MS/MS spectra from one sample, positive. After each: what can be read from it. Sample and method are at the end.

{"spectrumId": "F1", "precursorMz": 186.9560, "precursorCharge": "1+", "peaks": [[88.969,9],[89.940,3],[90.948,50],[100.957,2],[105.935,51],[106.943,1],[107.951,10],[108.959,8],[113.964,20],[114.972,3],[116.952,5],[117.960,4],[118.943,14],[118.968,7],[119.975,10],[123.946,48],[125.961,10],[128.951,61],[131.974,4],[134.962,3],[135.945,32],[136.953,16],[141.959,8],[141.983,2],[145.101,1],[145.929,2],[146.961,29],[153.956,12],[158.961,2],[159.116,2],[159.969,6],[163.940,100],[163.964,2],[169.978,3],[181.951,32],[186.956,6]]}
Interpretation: Likely inorganic or metal-containing ion. Confidence 0.80. Retention time: 802 s.

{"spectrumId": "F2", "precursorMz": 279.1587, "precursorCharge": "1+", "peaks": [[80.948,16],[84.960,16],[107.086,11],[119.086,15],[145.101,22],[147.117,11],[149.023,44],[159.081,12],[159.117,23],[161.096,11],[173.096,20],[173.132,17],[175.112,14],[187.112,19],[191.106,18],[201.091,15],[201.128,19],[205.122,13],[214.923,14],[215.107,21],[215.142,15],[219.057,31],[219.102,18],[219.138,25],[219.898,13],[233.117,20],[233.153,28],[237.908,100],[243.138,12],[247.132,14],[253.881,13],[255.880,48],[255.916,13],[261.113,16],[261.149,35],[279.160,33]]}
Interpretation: Losses from the precursor: H2O to 261.149, CH2O2 to 233.153, C2H6O to 233.117, C2H4O2 to 219.138. Main product ions: 261.149 C16H21O3+, 233.153 C15H21O2+, 233.117 C14H17O3+, 219.138 C14H19O2+, 215.107 C14H15O2+, 149.023 C8H5O3+. Composition C16H23O4+; not identified further. Confidence 0.99. Retention time: 808 s.

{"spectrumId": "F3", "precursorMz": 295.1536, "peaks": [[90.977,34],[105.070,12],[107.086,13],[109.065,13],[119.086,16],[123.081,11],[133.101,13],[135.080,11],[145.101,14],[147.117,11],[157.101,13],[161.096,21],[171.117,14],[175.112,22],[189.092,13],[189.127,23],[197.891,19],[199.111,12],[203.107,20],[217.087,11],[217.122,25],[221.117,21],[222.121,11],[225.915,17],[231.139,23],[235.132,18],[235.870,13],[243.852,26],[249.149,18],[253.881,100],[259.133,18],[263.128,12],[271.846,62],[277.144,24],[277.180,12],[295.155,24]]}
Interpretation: Losses from the precursor: H2O to 277.144, 2 H2O to 259.133, CH2O2 to 249.149, CH2O2 + H2O to 231.139. Main product ions: 277.144 C16H21O4+, 217.122 C14H17O2+. Ion C16H23O5+, likely [M+H]+ of C16H22O5; structure open. Confidence 0.90. Retention time: 813 s.

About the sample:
Source given for the study: environmental samples
MS platform: Q Exactive
Preparation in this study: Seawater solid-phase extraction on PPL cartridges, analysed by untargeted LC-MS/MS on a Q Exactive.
Extract: PPL solid-phase extraction
Material: coastal sea water DOM
Data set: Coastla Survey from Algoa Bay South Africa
